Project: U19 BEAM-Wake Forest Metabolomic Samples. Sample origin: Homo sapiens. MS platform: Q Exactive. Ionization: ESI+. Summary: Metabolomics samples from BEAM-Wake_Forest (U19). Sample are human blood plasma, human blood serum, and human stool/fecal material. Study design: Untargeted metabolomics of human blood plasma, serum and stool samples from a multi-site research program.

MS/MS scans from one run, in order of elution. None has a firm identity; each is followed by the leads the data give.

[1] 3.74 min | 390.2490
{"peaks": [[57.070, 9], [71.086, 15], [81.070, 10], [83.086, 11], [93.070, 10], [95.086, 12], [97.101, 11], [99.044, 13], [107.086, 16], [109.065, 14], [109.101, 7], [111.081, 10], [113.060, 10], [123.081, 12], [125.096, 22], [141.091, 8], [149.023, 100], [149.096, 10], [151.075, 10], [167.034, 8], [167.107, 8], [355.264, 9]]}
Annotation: Tentative composition C19H36NO7+.
Peaks:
- 57.070: C4H9+
- 71.086: C5H11+
- 81.070: C6H9+
- 83.086: C6H11+
- 93.070: C7H9+
- 95.086: C7H11+
- 97.101: C7H13+
- 99.044: C5H7O2+
- 107.086: C8H11+
- 109.065: C7H9O+
- 109.101: C8H13+
- 111.081: C7H11O+
- 113.060: C6H9O2+
- 123.081: C8H11O+
- 125.096: C8H13O+
- 141.091: C8H13O2+
- 149.023: C8H5O3+
- 149.096: C10H13O+
- 151.075: C9H11O2+
- 167.034: C8H7O4+
- 167.107: C10H15O2+

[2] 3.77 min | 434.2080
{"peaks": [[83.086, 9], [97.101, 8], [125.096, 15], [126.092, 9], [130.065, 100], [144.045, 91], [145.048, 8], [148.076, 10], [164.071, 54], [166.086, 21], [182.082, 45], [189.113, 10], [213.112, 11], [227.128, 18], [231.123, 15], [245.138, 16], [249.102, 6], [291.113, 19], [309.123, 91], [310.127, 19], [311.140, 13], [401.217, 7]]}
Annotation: Candidate ion formulas, none certain: C25H28N3O4+, score 0.13. Low-mass fragments fit 130.065 C9H8N+, 126.092 C7H12NO+, 125.096 C8H13O+, 97.101 C7H13+, 83.086 C6H11+. Often a marker: 130.065 (indole methylene); isomers are possible.

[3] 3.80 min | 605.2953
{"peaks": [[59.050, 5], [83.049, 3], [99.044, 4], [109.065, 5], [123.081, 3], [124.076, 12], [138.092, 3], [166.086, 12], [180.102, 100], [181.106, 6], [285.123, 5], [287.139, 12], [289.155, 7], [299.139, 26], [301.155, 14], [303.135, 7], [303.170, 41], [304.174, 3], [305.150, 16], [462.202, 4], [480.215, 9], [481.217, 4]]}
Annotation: C33H41N4O7+; most likely C33H40N4O7 as [M+H]+. No structure assigned. Likely class: Tetrapyrroles and derivatives.
Peaks:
- 59.050: C3H7O+
- 109.065: C7H9O+
- 124.076: C7H10NO+
- 166.086: C9H12NO2+
- 180.102: C10H14NO2+
- 285.123: C16H17N2O3+
- 287.139: C16H19N2O3+
- 289.155: C16H21N2O3+
- 299.139: C17H19N2O3+
- 301.155: C17H21N2O3+
- 303.135: C16H19N2O4+
- 303.170: C17H23N2O3+
- 305.150: C16H21N2O4+
- 462.202: C26H28N3O5+

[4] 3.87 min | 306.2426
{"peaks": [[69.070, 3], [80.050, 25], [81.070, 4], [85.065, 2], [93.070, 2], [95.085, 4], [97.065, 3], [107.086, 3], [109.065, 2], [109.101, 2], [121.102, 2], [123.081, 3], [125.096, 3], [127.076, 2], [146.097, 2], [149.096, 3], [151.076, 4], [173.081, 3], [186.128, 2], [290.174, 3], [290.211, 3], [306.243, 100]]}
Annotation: Tentative composition C19H32NO2+. This scan alone may not settle the call.
Possible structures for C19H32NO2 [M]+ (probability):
- 17% 14-pyridin-1-ium-1-yltetradecanoic acid, O=C(O)CCCCCCCCCCCCC[n+]1ccccc1
- 3% 12-pyridin-1-ium-1-yldodecyl acetate, CC(=O)OCCCCCCCCCCCC[n+]1ccccc1
- 80% something else
Peaks:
- 69.070: C5H9+
- 80.050: C5H6N+
- 81.070: C6H9+
- 85.065: C5H9O+
- 93.070: C7H9+
- 95.085: C7H11+
- 97.065: C6H9O+
- 107.086: C8H11+
- 109.065: C7H9O+
- 109.101: C8H13+
- 121.102: C9H13+
- 123.081: C8H11O+
- 125.096: C8H13O+
- 127.076: C7H11O2+
- 146.097: C10H12N+
- 149.096: C10H13O+
- 151.076: C9H11O2+
- 290.211: C18H28NO2+
- 306.243: C19H32NO2+ precursor

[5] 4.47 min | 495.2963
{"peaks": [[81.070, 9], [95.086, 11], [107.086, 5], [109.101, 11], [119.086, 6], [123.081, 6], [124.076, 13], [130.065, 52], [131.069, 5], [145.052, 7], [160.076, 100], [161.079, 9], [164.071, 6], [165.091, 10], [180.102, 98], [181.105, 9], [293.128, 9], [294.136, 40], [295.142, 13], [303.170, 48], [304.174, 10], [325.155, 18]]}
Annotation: Candidate ion formulas, none certain: C28H39N4O4+, score 0.29. Low-mass fragments fit 130.065 C9H8N+, 124.076 C7H10NO+, 123.081 C8H11O+, 119.086 C9H11+, 109.101 C8H13+, 107.086 C8H11+, 95.086 C7H11+, 81.070 C6H9+. Often a marker: 130.065 (indole methylene); isomers are possible.

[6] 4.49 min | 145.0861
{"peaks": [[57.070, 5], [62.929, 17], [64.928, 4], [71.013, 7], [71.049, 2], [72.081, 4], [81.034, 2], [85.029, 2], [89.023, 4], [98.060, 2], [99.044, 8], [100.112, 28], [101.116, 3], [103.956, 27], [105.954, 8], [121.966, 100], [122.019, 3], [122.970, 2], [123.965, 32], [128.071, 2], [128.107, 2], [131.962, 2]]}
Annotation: Tentative composition C7H13O3+. This spectrum alone may not be enough to confirm it. Some main peaks are unassigned, so the spectrum may be mixed.

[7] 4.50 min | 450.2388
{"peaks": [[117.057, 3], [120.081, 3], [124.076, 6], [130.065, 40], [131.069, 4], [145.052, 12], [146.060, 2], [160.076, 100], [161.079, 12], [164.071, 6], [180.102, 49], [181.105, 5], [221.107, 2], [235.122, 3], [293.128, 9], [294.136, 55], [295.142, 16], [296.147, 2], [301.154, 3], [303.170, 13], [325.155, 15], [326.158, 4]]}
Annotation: Candidate ion formulas, none certain: C26H32N3O4+, score 0.88. The first would be C26H31N3O4 as [M+H]+. Assuming C26H32N3O4+: fragments: 325.155 C19H21N2O3+, 303.170 C17H23N2O3+, 293.128 C18H17N2O2+, 180.102 C10H14NO2+, 164.071 C9H10NO2+, 160.076 C10H10NO+, 130.065 C9H8N+, 124.076 C7H10NO+.

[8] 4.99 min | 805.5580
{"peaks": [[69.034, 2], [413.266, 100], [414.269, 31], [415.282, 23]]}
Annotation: Tentative composition C44H80NNaO8P+. The selected precursor is its M+1 isotope peak.

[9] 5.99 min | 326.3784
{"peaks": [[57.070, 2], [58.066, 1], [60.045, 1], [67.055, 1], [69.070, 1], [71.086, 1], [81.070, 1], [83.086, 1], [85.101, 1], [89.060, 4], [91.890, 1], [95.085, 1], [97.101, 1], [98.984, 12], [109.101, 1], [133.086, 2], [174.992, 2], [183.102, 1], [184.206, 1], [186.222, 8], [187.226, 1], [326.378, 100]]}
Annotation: Composition C22H48N+; not identified further.

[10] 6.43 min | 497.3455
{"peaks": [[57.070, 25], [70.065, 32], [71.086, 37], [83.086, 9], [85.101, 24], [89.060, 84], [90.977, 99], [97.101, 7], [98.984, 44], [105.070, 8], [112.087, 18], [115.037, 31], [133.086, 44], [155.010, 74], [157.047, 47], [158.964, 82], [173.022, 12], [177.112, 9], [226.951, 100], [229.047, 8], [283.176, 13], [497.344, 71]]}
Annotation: Low-mass fragments fit 133.086 C6H13O3+, 112.087 C5H10N3+, 105.070 C8H9+, 97.101 C7H13+, 89.060 C4H9O2+, 85.101 C6H13+, 83.086 C6H11+, 71.086 C5H11+, 70.065 C4H8N+, 57.070 C4H9+. Often a marker: 133.086 (polyethylene glycol unit), 89.060 (polyethylene glycol unit), 70.065 (proline immonium); isomers are possible.

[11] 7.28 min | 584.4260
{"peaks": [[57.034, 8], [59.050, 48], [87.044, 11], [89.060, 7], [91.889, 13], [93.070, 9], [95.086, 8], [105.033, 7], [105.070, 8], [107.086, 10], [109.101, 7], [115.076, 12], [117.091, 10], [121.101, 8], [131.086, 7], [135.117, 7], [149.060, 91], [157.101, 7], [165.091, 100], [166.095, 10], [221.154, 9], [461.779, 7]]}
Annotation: Low-mass fragments fit 165.091 C10H13O2+, 157.101 C12H13+, 135.117 C10H15+, 131.086 C10H11+, 121.101 C9H13+, 117.091 C6H13O2+, 115.076 C6H11O2+, 109.101 C8H13+, 107.086 C8H11+, 105.070 C8H9+, 95.086 C7H11+, 93.070 C7H9+, 89.060 C4H9O2+, 87.044 C4H7O2+, 59.050 C3H7O+, 57.034 C3H5O+.

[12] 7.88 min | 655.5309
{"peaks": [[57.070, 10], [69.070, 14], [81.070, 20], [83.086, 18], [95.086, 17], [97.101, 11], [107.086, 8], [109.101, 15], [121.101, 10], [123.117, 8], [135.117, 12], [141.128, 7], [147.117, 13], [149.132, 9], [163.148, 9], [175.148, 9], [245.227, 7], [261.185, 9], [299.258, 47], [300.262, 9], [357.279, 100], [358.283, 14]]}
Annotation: Candidate ion formulas, none certain: C42H71O5+, score 0.52. Assuming C42H71O5+: assigned ions: 357.279 C24H37O2+, 299.258 C18H35O3+, 261.185 C17H25O2+, 245.227 C18H29+, 175.148 C13H19+, 163.148 C12H19+, 149.132 C11H17+, 147.117 C11H15+, 141.128 C9H17O+, 135.117 C10H15+, 123.117 C9H15+, 121.101 C9H13+, 109.101 C8H13+, 107.086 C8H11+, 97.101 C7H13+, 95.086 C7H11+, 83.086 C6H11+, 81.070 C6H9+, 69.070 C5H9+, 57.070 C4H9+.

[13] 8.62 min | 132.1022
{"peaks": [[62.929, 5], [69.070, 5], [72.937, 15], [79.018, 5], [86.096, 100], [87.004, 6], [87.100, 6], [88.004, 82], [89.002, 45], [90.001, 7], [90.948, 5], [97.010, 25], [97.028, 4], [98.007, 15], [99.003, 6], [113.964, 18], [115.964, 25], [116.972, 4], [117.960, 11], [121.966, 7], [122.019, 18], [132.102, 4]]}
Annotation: Tentative composition C6H14NO2+. This scan alone may not settle the call. Some main peaks are unassigned, so the spectrum may be mixed.

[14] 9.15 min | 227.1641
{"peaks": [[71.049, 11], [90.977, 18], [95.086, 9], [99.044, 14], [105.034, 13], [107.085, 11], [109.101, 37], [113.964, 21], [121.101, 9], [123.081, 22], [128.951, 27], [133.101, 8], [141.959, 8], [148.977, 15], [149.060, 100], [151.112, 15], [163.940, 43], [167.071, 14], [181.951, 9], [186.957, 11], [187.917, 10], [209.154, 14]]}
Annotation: C13H23O3+; most likely C13H22O3 as [M+H]+. No structure assigned. Some main peaks are unassigned, so the spectrum may be mixed.
